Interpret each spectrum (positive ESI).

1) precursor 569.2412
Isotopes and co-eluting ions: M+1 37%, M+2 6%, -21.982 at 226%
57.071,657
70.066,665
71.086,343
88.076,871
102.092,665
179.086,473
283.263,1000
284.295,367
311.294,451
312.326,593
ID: Likely formula C35H34N2O4 ([M+Na]+, ion C35H34N2NaO4+). This ion alone may not settle the call. Retention time: 851 s. CE 55.
Peaks: 57.071: C4H9+ | 70.066: C4H8N+ | 71.086: C5H11+ | 88.076: C4H10NO+ | 102.092: C5H12NO+ | 179.086: C14H11+

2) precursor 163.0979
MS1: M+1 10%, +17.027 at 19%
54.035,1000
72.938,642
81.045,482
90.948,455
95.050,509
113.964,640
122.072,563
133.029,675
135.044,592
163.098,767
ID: The ion is C8H11N4+. Retention time: 838 s. CE 55.

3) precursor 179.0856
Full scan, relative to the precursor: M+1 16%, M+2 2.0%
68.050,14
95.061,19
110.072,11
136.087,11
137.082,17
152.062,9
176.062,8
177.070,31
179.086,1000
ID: The ion is C14H11+. Possibly formed in the source. Retention time: 847 s. CE 55.

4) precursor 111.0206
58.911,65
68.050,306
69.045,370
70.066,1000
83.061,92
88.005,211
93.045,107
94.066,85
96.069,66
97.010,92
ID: Formula: undetermined. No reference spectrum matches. Retention time: 850 s. CE 55.

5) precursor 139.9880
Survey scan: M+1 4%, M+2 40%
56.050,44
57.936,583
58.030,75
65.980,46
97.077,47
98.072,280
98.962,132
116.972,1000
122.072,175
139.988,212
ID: Likely inorganic or metal-containing ion. This scan alone may not settle the call. Retention time: 840 s. CE 55.

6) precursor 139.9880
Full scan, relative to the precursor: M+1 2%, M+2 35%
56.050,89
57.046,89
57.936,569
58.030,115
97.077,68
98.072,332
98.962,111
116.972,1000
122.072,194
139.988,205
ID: Probably not a sample metabolite as such: nickel adduct ion, NiC4H6N2+. Retention time: 850 s. CE 55.

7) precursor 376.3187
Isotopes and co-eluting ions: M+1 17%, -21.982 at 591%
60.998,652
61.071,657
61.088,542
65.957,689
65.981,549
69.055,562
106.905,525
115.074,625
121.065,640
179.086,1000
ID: The ion is C22H43NNaO2+. This ion alone may not settle the call. Some main peaks are unassigned, so the spectrum may be mixed. Retention time: 842 s. CE 55.

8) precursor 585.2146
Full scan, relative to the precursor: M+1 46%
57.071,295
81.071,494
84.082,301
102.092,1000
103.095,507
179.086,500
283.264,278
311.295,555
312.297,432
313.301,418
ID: Ion formula probably C35H34KN2O4+. This ion alone may not settle the call. Some main peaks are unassigned, so the spectrum may be mixed. Retention time: 843 s. CE 55.

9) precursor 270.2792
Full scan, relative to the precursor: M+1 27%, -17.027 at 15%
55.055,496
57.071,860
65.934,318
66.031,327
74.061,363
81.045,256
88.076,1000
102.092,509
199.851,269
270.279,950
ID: Likely formula C17H35NO ([M+H]+, ion C17H36NO+). Retention time: 852 s. CE 55.
Structure candidates for C17H35NO [M+H]+, most likely first: Heptadecanamide, CCCCCCCCCCCCCCCCC(N)=O: 13% | Capsi-amide, CC(=O)NCCCCCCCCCCCCC(C)C: 8% | none of these: 79%
Peaks: 55.055: C4H7+ | 57.071: C4H9+ | 74.061: C3H8NO+ | 88.076: C4H10NO+ | 102.092: C5H12NO+ | 270.279: C17H36NO+ (precursor)

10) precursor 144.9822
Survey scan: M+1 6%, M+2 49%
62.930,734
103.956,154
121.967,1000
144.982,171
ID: Likely inorganic or metal-containing ion. Retention time: 839 s. CE 55.

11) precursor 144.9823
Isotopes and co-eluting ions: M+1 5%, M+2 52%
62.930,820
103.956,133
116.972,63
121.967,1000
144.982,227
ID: Likely inorganic or metal-containing ion. Retention time: 851 s. CE 55.

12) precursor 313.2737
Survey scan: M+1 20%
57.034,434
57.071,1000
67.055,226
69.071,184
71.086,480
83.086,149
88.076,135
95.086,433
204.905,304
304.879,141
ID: Tentatively the lipid MG 16:0 (C19H38O4, [M+H-H2O]+). Retention time: 850 s. CE 55.
Peaks: 57.034: C3H5O+ | 57.071: C4H9+ | 67.055: C5H7+ | 69.071: C5H9+ | 71.086: C5H11+ | 83.086: C6H11+ | 95.086: C7H11+

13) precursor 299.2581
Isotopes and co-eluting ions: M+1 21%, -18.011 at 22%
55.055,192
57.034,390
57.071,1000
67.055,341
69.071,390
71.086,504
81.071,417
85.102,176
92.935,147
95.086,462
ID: Tentatively the lipid MG 15:0 (C18H36O4, [M+H-H2O]+). Retention time: 840 s. CE 55.
Peaks: 55.055: C4H7+ | 57.034: C3H5O+ | 57.071: C4H9+ | 67.055: C5H7+ | 69.071: C5H9+ | 71.086: C5H11+ | 81.071: C6H9+ | 85.102: C6H13+ | 95.086: C7H11+

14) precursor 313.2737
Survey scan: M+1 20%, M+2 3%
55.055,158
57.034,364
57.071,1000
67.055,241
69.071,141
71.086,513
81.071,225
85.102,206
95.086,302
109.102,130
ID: Tentatively the lipid MG 16:0 (C19H38O4, [M+H-H2O]+). Retention time: 839 s. CE 55.
Peaks: 55.055: C4H7+ | 57.034: C3H5O+ | 57.071: C4H9+ | 67.055: C5H7+ | 69.071: C5H9+ | 71.086: C5H11+ | 81.071: C6H9+ | 85.102: C6H13+ | 95.086: C7H11+ | 109.102: C8H13+

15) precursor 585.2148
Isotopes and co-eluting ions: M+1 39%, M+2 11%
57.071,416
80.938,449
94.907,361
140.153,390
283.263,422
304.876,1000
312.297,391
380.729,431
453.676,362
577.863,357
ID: Ion formula probably C35H34KN2O4+. This ion alone may not settle the call. Some main peaks are unassigned, so the spectrum may be mixed. Retention time: 853 s. CE 55.

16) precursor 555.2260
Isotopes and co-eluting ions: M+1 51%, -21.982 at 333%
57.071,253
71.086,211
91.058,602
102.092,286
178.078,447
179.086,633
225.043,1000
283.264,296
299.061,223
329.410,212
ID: Likely formula C34H32N2O4 ([M+Na]+, ion C34H32N2NaO4+). This ion alone may not settle the call. Retention time: 844 s. CE 55.
Peaks: 57.071: C4H9+ | 71.086: C5H11+ | 102.092: C5H12NO+ | 178.078: C14H10+• | 179.086: C14H11+

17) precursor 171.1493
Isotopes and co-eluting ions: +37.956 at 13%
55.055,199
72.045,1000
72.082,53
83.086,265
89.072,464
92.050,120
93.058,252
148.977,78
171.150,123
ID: Likely formula C9H18N2O ([M+H]+, ion C9H19N2O+). Retention time: 849 s. CE 55.
Structure candidates for C9H18N2O [M+H]+, most likely first: 3-Cyclohexyl-1,1-dimethylurea, CN(C)C(=O)NC1CCCCC1: 17% | none of these: 83%
Peaks: 55.055: C4H7+ | 72.045: C3H6NO+ (C6H13N lost) | 72.082: C4H10N+ (C5H9NO lost) | 83.086: C6H11+ (C3H8N2O lost) | 89.072: C3H9N2O+ (C6H10 lost) | 92.050: C6H6N+ (C3H13NO lost) | 93.058: C6H7N+• | 171.150: C9H19N2O+ (precursor)

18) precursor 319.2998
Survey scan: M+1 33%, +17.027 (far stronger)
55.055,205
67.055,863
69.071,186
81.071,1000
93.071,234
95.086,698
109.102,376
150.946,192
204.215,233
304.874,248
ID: Ion formula probably C22H39O+. Retention time: 845 s. CE 55.
Peaks: 55.055: C4H7+ | 67.055: C5H7+ | 69.071: C5H9+ | 81.071: C6H9+ | 93.071: C7H9+ | 95.086: C7H11+ | 109.102: C8H13+

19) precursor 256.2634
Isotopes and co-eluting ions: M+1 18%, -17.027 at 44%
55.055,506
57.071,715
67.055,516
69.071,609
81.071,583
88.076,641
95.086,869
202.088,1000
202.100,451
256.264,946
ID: Likely formula C16H33NO ([M+H]+, ion C16H34NO+). Retention time: 853 s. CE 55.
Structure candidates for C16H33NO [M+H]+, most likely first: Palmitamide, CCCCCCCCCCCCCCCC(N)=O: 28% | none of these: 72%
Peaks: 55.055: C4H7+ | 57.071: C4H9+ | 67.055: C5H7+ | 69.071: C5H9+ | 81.071: C6H9+ | 88.076: C4H10NO+ | 95.086: C7H11+ | 256.264: C16H34NO+ (precursor)

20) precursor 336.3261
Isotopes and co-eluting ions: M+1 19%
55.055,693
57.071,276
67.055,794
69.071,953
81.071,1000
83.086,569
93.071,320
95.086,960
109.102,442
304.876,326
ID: Tentatively the lipid FA 22:2 amide (C22H41NO, [M+H]+). Retention time: 846 s. CE 55.
Peaks: 55.055: C4H7+ | 57.071: C4H9+ | 67.055: C5H7+ | 69.071: C5H9+ | 81.071: C6H9+ | 83.086: C6H11+ | 93.071: C7H9+ | 95.086: C7H11+ | 109.102: C8H13+

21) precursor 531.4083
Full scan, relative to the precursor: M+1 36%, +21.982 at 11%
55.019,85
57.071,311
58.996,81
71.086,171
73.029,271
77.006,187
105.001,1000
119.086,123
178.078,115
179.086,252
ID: Likely CCCCCCCCCCCCOC(=O)CCSCCC(=O)OCCCCCCC(O)CCCCC or a close isomer (C30H58O5S, [M+H]+). Class: Carboxylic acids and derivatives. Retention time: 852 s. CE 55.
Structure candidates for C30H58O5S [M+H]+, most likely first: Didodecyl 3,3'-sulphinylbispropionate, CCCCCCCCCCCCOC(=O)CC[S+]([O-])CCC(=O)OCCCCCCCCCCCC: 30% | CCCCCCCCCCCCOC(=O)CCSCCC(=O)OCCCCCCC(O)CCCCC: 5% | CCCCCCCCCCCCOC(=O)CCSCC(O)C(=O)OCCCCCCCCCCCC: 4% | CC(C)CCCCCCCCCOC(=O)CC[S+]([O-])CCC(=O)OCCCCCCCCCC(C)C (in silico): 3% | CCCCCCCCCCCCOC(=O)CCSCCC(=O)OCCCCCCCCCCCCO (in silico): 3% | none of these: 55%
Peaks: 55.019: C3H3O+ | 57.071: C4H9+ | 58.996: C2H3S+ | 71.086: C5H11+ | 73.029: C3H5O2+ | 77.006: C2H5OS+ | 105.001: C3H5O2S+ | 119.086: C9H11+

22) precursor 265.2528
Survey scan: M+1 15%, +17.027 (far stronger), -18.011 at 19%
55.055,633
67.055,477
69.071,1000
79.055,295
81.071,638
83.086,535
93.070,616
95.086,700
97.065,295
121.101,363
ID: Likely formula C18H34O2 ([M+H-H2O]+, ion C18H33O+). Class: Fatty Acyls. Retention time: 847 s. CE 55.
Peaks: 55.055: C4H7+ | 67.055: C5H7+ | 69.071: C5H9+ | 79.055: C6H7+ | 81.071: C6H9+ | 83.086: C6H11+ | 93.070: C7H9+ | 95.086: C7H11+ | 97.065: C6H9O+ | 121.101: C9H13+

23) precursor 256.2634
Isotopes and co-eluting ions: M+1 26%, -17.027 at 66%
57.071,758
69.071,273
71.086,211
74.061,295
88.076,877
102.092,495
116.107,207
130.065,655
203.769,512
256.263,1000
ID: Likely Palmitamide, CCCCCCCCCCCCCCCC(N)=O or a close isomer (C16H33NO, [M+H]+). Retention time: 842 s. CE 55.
Structure candidates for C16H33NO [M+H]+, most likely first: Palmitamide, CCCCCCCCCCCCCCCC(N)=O: 46% | none of these: 54%
Peaks: 57.071: C4H9+ | 69.071: C5H9+ | 71.086: C5H11+ | 74.061: C3H8NO+ | 88.076: C4H10NO+ | 102.092: C5H12NO+ | 116.107: C6H14NO+ | 256.263: C16H34NO+ (precursor)

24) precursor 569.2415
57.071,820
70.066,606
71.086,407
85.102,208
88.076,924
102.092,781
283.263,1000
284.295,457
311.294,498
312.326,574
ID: Likely formula C35H34N2O4 ([M+Na]+, ion C35H34N2NaO4+). This ion alone may not settle the call. The spectrum may be mixed. Retention time: 840 s. CE 55.
Peaks: 57.071: C4H9+ | 70.066: C4H8N+ | 71.086: C5H11+ | 85.102: C6H13+ | 88.076: C4H10NO+ | 102.092: C5H12NO+

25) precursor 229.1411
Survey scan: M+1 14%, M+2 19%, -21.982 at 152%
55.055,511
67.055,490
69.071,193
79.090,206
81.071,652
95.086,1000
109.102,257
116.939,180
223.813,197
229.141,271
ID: Ion formula probably C10H22NaO4+. Retention time: 848 s. CE 55.
Peaks: 55.055: C4H7+ | 67.055: C5H7+ | 69.071: C5H9+ | 81.071: C6H9+ | 95.086: C7H11+ | 109.102: C8H13+ | 229.141: C10H22NaO4+ (precursor)

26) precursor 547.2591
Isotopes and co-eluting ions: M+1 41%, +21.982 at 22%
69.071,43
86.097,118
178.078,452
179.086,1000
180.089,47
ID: Ion formula probably C35H35N2O4+. Retention time: 849 s. CE 55.
Peaks: 69.071: C5H9+ | 86.097: C5H12N+ | 178.078: C14H10+• | 179.086: C14H11+

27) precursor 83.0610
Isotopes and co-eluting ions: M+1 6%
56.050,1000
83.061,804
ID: Likely formula C4H6N2 ([M+H]+, ion C4H7N2+). Retention time: 843 s. CE 55.
Structure candidates for C4H6N2 [M+H]+, most likely first: Fomepizole, Cc1cn[nH]c1: 29% | 4-methylimidazole, Cc1cnc[nH]1: 8% | 1-Methylimidazole, Cn1ccnc1: 8% | 2-Methylimidazole, Cc1ncc[nH]1: 4% | none of these: 51%
Peaks: 56.050: C3H6N+ (HCN lost) | 83.061: C4H7N2+ (precursor)

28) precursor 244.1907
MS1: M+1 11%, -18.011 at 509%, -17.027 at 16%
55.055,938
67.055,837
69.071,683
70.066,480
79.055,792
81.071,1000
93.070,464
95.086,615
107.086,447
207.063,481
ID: Likely formula C13H25NO3 ([M+H]+, ion C13H26NO3+). Retention time: 853 s. CE 55.
Peaks: 55.055: C4H7+ | 67.055: C5H7+ | 69.071: C5H9+ | 70.066: C4H8N+ | 79.055: C6H7+ | 81.071: C6H9+ | 93.070: C7H9+ | 95.086: C7H11+ | 107.086: C8H11+

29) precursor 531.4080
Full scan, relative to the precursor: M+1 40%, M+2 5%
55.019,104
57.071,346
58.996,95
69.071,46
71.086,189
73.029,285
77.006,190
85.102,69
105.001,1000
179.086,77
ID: Likely CCCCCCCCCCCCOC(=O)CCSCCC(=O)OCCCCCCC(O)CCCCC or a close isomer (C30H58O5S, [M+H]+). Class: Carboxylic acids and derivatives. Retention time: 842 s. CE 55.
Structure candidates for C30H58O5S [M+H]+, most likely first: Didodecyl 3,3'-sulphinylbispropionate, CCCCCCCCCCCCOC(=O)CC[S+]([O-])CCC(=O)OCCCCCCCCCCCC: 30% | CCCCCCCCCCCCOC(=O)CCSCCC(=O)OCCCCCCC(O)CCCCC: 5% | CCCCCCCCCCCCOC(=O)CCSCC(O)C(=O)OCCCCCCCCCCCC: 4% | CC(C)CCCCCCCCCOC(=O)CC[S+]([O-])CCC(=O)OCCCCCCCCCC(C)C (in silico): 3% | CCCCCCCCCCCCOC(=O)CCSCCC(=O)OCCCCCCCCCCCCO (in silico): 3% | none of these: 55%
Peaks: 55.019: C3H3O+ | 57.071: C4H9+ | 58.996: C2H3S+ | 69.071: C5H9+ | 71.086: C5H11+ | 73.029: C3H5O2+ | 77.006: C2H5OS+ | 85.102: C6H13+ | 105.001: C3H5O2S+

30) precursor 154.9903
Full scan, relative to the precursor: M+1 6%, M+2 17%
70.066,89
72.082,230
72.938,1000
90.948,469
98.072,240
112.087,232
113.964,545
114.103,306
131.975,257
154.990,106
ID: Formula: undetermined. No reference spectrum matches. Retention time: 841 s. CE 55.

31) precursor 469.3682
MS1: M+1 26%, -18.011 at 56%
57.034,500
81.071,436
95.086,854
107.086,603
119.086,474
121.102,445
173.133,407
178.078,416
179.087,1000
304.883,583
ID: Likely formula C31H48O3 ([M+H]+, ion C31H49O3+). Class: Prenol lipids. This scan alone may not settle the call. Retention time: 849 s. CE 55.
Peaks: 57.034: C3H5O+ | 81.071: C6H9+ | 95.086: C7H11+ | 107.086: C8H11+ | 119.086: C9H11+ | 121.102: C9H13+ | 173.133: C13H17+ | 178.078: C14H10+• | 179.087: C14H11+

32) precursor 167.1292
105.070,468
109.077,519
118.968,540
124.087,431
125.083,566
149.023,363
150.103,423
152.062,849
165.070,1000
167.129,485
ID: Ion formula probably C8H15N4+. This scan alone may not settle the call. The spectrum may be mixed. Retention time: 843 s. CE 55.
Peaks: 109.077: C6H9N2+ (C2H6N2 lost) | 124.087: C6H10N3+ (C2H5N lost) | 125.083: C5H9N4+ (C3H6 lost) | 150.103: C8H12N3+ (NH3 lost) | 167.129: C8H15N4+ (precursor)

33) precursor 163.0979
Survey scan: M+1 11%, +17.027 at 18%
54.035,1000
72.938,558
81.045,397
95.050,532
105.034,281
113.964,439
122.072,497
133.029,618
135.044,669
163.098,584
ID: The ion is C8H11N4+. Retention time: 849 s. CE 55.

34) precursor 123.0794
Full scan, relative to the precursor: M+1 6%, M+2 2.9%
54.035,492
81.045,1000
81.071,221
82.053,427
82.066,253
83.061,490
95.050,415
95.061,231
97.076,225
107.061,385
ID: By mass alone: 107.061 C6H7N2+, 95.061 C5H7N2+, 95.050 C6H7O+, 83.061 C4H7N2+, 82.066 C5H8N+, 81.071 C6H9+, 81.045 C4H5N2+. Formula: undetermined. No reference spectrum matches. Retention time: 840 s. CE 55.

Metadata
Source: Bacteroides thetaiotaomicron
Mass spectrometer: Thermo Q-Exactive HF
Method: Fmoc-derivatization-LC-HRMS
Material: microbial cells
Time: 24 h
Strain: ATCC 29148
Treatment: 13C-labelled inulin tracer
Sample metadata: sample source: Bacteroides thetaiotaomicron cells
Title: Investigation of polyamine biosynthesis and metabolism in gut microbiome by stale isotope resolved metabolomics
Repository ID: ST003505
